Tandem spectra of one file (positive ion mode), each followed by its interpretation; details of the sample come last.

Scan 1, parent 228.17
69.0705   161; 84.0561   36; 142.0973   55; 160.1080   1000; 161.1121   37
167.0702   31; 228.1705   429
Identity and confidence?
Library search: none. No confident formula. Low-mass fragments fit 160.1080 C6H14N3O2+, 142.0973 C6H12N3O+, 69.0705 C5H9+. Eluted at 1.5 min.

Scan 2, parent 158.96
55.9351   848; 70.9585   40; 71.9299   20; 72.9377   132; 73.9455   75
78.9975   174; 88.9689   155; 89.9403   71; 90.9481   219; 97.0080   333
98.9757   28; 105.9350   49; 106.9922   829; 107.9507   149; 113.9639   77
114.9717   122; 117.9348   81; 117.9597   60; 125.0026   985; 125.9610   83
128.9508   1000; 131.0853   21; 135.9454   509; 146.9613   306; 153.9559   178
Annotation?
Reads as inorganic or metal-containing ion. Eluted at 1.6 min.

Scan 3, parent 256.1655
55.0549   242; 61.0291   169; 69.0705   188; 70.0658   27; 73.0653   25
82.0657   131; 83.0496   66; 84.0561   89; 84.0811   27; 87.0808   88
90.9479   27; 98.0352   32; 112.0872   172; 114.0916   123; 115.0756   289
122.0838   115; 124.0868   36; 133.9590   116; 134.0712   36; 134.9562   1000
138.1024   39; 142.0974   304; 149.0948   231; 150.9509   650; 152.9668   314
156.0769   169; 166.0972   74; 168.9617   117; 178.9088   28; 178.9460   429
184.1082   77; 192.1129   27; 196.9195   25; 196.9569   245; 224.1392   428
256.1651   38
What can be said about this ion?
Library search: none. No confident formula. Low-mass fragments fit 166.0972 C8H12N3O+, 156.0769 C6H10N3O2+, 142.0974 C6H12N3O+, 115.0756 C6H11O2+, 114.0916 C6H12NO+, 112.0872 C5H10N3+, 87.0808 C5H11O+, 84.0561 C3H6N3+, 83.0496 C5H7O+, 82.0657 C5H8N+, 69.0705 C5H9+, 61.0291 C2H5O2+, 55.0549 C4H7+. Eluted at 1.6 min.

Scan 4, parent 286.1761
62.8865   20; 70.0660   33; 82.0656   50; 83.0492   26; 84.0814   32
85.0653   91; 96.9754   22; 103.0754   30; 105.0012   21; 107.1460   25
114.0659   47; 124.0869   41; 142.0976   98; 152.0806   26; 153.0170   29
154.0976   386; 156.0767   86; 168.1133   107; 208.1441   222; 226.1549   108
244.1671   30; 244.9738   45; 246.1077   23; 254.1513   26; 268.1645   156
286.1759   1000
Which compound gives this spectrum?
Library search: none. No confident formula. Low-mass fragments fit 168.1133 C8H14N3O+, 156.0767 C6H10N3O2+, 154.0976 C7H12N3O+, 142.0976 C6H12N3O+, 124.0869 C6H10N3+, 114.0659 C4H8N3O+, 103.0754 C5H11O2+, 85.0653 C5H9O+, 84.0814 C5H10N+, 83.0492 C5H7O+, 82.0656 C5H8N+. Eluted at 1.5 min.

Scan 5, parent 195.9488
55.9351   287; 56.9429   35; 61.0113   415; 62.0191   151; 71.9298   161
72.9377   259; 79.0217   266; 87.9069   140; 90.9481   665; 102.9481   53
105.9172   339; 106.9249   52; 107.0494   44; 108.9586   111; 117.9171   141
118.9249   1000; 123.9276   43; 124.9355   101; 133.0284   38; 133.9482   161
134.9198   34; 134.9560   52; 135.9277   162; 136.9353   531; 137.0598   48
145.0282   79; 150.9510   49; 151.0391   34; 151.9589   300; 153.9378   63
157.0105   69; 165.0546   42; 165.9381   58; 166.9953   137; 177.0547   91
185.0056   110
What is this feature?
Reads as inorganic or metal-containing ion. Eluted at 1.5 min.

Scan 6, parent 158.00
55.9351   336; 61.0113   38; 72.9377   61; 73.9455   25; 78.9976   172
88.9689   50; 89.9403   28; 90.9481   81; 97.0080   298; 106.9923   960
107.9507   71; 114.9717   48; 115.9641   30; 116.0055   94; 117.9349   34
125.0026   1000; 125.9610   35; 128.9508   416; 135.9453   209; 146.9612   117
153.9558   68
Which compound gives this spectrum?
Reads as inorganic or metal-containing ion. Eluted at 1.5 min.

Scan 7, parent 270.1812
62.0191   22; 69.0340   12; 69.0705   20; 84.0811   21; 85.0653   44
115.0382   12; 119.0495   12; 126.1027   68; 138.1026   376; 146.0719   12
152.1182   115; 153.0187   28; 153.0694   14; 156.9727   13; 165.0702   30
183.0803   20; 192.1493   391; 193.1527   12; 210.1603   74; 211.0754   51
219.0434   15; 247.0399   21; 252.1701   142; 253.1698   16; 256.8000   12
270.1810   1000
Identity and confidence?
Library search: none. No confident formula. Low-mass fragments fit 152.1182 C8H14N3+, 138.1026 C7H12N3+, 126.1027 C6H12N3+, 85.0653 C5H9O+, 84.0811 C5H10N+, 69.0705 C5H9+. Eluted at 1.6 min.

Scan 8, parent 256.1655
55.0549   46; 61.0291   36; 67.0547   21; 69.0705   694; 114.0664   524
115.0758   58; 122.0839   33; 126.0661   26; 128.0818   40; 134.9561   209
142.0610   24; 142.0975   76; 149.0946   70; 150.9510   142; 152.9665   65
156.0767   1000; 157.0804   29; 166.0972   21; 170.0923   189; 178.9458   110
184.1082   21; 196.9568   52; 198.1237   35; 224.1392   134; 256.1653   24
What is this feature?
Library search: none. No confident formula. Low-mass fragments fit 170.0923 C7H12N3O2+, 156.0767 C6H10N3O2+, 142.0975 C6H12N3O+, 115.0758 C6H11O2+, 114.0664 C4H8N3O+, 69.0705 C5H9+. Eluted at 1.5 min.

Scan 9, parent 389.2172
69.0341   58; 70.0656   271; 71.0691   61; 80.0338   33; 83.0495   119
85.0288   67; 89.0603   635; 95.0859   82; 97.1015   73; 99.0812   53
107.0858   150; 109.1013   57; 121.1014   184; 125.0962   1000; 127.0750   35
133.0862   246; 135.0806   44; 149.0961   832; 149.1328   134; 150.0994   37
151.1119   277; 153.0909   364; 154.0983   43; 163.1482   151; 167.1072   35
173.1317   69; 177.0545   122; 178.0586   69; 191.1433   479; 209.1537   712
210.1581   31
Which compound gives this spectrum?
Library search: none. No confident formula. Low-mass fragments fit 163.1482 C12H19+, 151.1119 C10H15O+, 149.1328 C11H17+, 149.0961 C10H13O+, 133.0862 C6H13O3+, 125.0962 C8H13O+, 121.1014 C9H13+, 109.1013 C8H13+, 107.0858 C8H11+, 99.0812 C6H11O+, 97.1015 C7H13+, 95.0859 C7H11+, 89.0603 C4H9O2+, 85.0288 C4H5O2+, 83.0495 C5H7O+, 70.0656 C4H8N+, 69.0341 C4H5O+. Eluted at 1.6 min.

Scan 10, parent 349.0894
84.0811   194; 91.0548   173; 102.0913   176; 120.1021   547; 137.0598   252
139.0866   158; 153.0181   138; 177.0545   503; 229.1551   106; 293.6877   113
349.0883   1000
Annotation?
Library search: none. No confident formula. Low-mass fragments fit 139.0866 C7H11N2O+, 120.1021 C5H14NO2+, 102.0913 C5H12NO+, 91.0548 C7H7+, 84.0811 C5H10N+. Eluted at 1.5 min.

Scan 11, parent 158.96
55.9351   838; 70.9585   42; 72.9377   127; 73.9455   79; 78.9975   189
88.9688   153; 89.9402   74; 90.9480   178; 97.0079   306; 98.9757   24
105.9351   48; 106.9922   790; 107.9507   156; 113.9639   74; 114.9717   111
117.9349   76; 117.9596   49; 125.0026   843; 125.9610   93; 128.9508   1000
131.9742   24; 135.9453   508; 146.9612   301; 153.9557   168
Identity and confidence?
Reads as inorganic or metal-containing ion. Eluted at 1.5 min.

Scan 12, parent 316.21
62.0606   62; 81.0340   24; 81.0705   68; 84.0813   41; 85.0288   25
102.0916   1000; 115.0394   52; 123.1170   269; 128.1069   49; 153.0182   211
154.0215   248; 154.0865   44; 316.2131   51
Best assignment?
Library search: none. No confident formula. Low-mass fragments fit 123.1170 C9H15+, 115.0394 C5H7O3+, 102.0916 C5H12NO+, 81.0705 C6H9+, 62.0606 C2H8NO+. Eluted at 1.5 min.

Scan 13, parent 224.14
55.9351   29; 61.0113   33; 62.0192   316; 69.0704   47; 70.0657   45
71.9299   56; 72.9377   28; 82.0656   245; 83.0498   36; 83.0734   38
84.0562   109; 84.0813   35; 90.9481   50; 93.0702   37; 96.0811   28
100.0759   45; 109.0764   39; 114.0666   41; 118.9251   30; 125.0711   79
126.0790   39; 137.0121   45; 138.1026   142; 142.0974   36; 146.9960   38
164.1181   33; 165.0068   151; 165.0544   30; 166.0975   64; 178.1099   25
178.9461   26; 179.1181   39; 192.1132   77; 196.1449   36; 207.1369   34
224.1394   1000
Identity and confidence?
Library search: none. No confident formula. Low-mass fragments fit 166.0975 C8H12N3O+, 164.1181 C9H14N3+, 142.0974 C6H12N3O+, 138.1026 C7H12N3+, 125.0711 C6H9N2O+, 114.0666 C4H8N3O+, 109.0764 C6H9N2+, 100.0759 C5H10NO+, 96.0811 C6H10N+, 93.0702 C7H9+, 84.0813 C5H10N+, 84.0562 C3H6N3+, 83.0498 C5H7O+, 82.0656 C5H8N+, 70.0657 C4H8N+, 69.0704 C5H9+. Eluted at 1.5 min.

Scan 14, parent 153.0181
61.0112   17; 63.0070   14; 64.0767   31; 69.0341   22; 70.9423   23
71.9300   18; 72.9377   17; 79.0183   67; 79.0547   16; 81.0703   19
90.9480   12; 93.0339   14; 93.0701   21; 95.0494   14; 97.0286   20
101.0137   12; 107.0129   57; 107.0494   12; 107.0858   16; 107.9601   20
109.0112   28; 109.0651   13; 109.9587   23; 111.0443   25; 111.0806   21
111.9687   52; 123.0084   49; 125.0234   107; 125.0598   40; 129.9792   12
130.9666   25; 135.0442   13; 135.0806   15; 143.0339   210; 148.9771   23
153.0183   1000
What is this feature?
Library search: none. No confident formula. Low-mass fragments fit 125.0234 C6H5O3+, 97.0286 C5H5O2+, 93.0339 C6H5O+, 79.0183 C5H3O+, 69.0341 C4H5O+. Eluted at 1.5 min.

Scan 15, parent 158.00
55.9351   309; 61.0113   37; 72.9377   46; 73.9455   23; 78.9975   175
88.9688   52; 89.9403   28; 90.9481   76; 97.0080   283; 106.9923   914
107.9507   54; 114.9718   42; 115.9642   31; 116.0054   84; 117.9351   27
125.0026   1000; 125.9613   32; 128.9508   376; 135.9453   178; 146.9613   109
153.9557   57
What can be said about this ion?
Reads as inorganic or metal-containing ion. Eluted at 1.6 min.

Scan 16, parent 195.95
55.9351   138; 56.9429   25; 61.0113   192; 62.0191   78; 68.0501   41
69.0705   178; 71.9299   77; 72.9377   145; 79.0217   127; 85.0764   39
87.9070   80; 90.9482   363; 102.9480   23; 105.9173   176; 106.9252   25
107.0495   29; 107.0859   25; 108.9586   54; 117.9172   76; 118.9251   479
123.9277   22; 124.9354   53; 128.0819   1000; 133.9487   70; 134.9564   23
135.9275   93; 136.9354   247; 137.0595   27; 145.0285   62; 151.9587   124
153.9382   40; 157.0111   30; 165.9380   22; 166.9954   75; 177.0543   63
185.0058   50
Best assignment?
Reads as inorganic or metal-containing ion. Eluted at 1.6 min.

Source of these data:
Organism: Euphorbiaceae
MS platform: Q-Exactive Plus
Study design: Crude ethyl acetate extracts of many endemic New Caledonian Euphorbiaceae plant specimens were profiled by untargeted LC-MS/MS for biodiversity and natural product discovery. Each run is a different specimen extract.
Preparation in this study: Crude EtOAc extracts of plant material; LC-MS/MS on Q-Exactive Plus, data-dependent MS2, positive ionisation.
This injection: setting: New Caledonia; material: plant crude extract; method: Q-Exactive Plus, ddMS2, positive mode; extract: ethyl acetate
Title: New Caledonian Euphorbiaceae part2
